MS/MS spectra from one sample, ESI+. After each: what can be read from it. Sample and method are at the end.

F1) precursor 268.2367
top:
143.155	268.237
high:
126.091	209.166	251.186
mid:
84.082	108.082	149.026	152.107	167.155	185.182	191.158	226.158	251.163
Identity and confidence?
Small ions: 167.155 C10H19N2+, 143.155 C8H19N2+. Retention 8.3 min.

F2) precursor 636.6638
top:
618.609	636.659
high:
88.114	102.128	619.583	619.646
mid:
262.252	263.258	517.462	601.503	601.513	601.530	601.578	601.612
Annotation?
Small ions: 102.128 C6H16N+. Retention 8.3 min.

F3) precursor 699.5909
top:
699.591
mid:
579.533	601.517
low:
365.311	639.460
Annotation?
Best ion formula, uncertain: C45H79O5+. Retention 8.9 min.
Peak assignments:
579.533 C37H71O4+
601.517 C39H69O4+ loss of C6H10O
699.591 C45H79O5+ precursor

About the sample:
Organism or sample type: Mus musculus
Health: control
Material: plasma
Enos background: +/+
Genotype: db/m
Title: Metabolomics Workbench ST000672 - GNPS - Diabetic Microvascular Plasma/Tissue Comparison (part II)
